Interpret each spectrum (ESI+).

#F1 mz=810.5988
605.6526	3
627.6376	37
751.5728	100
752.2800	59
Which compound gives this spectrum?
Composition C44H86NNaO8P+; not identified further. A better scan would help confirm this. Some main peaks are unassigned, so the spectrum may be mixed. Eluted at 22.2 min.

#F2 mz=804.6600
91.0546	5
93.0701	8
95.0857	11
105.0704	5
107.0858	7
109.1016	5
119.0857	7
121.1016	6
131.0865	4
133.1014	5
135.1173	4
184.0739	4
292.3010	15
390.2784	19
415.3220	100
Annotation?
Small ions: 133.1014 C10H13+, 121.1016 C9H13+, 119.0857 C9H11+, 107.0858 C8H11+, 95.0857 C7H11+, 93.0701 C7H9+, 91.0546 C7H7+. Eluted at 21.9 min.

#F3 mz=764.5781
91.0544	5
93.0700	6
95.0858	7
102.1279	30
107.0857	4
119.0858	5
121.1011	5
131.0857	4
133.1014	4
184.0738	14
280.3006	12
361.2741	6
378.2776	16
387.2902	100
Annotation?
Small ions: 102.1279 C6H16N+, 95.0858 C7H11+, 93.0700 C7H9+. Eluted at 21.3 min.

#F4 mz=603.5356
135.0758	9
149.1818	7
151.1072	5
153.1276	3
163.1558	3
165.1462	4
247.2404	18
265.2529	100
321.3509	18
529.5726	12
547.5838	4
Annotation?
Best ion formula, uncertain: C39H71O4+. Estimated probability 0.80. Eluted at 21.3 min.
Peak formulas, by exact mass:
  m/z 321.3509 C23H45+
  m/z 265.2529 C18H33O+

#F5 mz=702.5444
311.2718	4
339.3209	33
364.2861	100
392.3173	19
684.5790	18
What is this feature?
Composition C39H77NO7P+; not identified further. Likely class: Glycerophospholipids. A better scan would help confirm this. Estimated probability 0.94. Eluted at 22.0 min.
Peak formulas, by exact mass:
  m/z 392.3173 C24H42NO3+
  m/z 364.2861 C22H38NO3+

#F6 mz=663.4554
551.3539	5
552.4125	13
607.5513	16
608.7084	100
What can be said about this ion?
Composition C42H64O4P+; not identified further. A better scan would help confirm this. Some main peaks are unassigned, so the spectrum may be mixed. Eluted at 21.4 min.

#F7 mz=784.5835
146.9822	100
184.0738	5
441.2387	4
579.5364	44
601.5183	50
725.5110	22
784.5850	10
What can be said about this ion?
Best ion formula, uncertain: C42H84NNaO8P+. Likely class: Glycerophospholipids. Estimated probability 0.63. Eluted at 22.1 min.
Peak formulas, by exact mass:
  m/z 784.5850 C42H84NNaO8P+ precursor
  m/z 725.5110 C39H75NaO8P+
  m/z 146.9822 C2H5NaO4P+

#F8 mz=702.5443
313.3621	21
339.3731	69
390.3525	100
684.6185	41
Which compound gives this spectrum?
Composition C39H77NO7P+; not identified further. A better scan would help confirm this. Some main peaks are unassigned, so the spectrum may be mixed. Eluted at 21.9 min.

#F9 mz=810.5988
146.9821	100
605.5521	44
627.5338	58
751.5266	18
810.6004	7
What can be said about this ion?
Composition C44H86NNaO8P+; not identified further. A better scan would help confirm this. Estimated probability 0.92. Eluted at 22.2 min.
Peak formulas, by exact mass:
  m/z 810.6004 C44H86NNaO8P+ precursor
  m/z 751.5266 C41H77NaO8P+
  m/z 146.9821 C2H5NaO4P+

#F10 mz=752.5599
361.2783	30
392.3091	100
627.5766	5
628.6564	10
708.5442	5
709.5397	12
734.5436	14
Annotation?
Best ion formula, uncertain: C43H79NO7P+. Likely class: Glycerophospholipids. Estimated probability 0.82. Eluted at 22.2 min.
Peak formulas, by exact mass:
  m/z 709.5397 C41H76NO6P+•
  m/z 361.2783 C26H35N+•

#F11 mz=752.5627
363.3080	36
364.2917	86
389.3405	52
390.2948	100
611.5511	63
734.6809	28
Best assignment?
Best ion formula, uncertain: C43H79NO7P+. Eluted at 21.4 min.

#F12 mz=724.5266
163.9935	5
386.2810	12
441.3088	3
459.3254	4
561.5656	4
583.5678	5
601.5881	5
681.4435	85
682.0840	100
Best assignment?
Composition C39H76NNaO7P+; not identified further. A better scan would help confirm this. Some main peaks are unassigned, so the spectrum may be mixed. Eluted at 21.9 min.

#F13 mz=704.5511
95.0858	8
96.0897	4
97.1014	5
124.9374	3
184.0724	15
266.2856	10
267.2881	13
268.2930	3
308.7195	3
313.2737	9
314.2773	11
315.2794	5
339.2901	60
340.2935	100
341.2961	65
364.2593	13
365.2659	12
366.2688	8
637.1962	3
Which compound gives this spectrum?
Best ion formula, uncertain: C39H77NO7P+. The selected precursor is its M+2 isotope peak. Eluted at 21.9 min.

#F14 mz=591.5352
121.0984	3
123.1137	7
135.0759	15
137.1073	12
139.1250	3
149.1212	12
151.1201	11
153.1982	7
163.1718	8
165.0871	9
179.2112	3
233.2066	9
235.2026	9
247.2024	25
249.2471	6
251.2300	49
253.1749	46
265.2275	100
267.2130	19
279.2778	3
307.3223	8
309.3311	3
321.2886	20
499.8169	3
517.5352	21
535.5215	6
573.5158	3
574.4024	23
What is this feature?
Best ion formula, uncertain: C38H71O4+. A better scan would help confirm this. Some main peaks are unassigned, so the spectrum may be mixed. Eluted at 21.9 min.

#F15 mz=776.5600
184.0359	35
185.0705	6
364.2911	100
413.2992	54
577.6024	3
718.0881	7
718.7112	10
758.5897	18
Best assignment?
Probably PE 40:5, C45H80NO8P, as [M+H-H2O]+. A better scan would help confirm this. Estimated probability 0.71. Eluted at 21.0 min.

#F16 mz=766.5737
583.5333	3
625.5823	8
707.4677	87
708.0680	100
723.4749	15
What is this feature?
Best ion formula, uncertain: C44H81NO7P+. A better scan would help confirm this. Some main peaks are unassigned, so the spectrum may be mixed. Eluted at 21.5 min.

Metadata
Organism: Homo sapiens
MS platform: LTQ Orbitrap Velos
Study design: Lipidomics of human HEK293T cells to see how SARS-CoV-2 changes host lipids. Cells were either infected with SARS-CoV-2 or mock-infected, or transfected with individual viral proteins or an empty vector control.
Treatment: viral protein M plasmid
Strain: HEK293T
Time: 48 h
Material: cells
Data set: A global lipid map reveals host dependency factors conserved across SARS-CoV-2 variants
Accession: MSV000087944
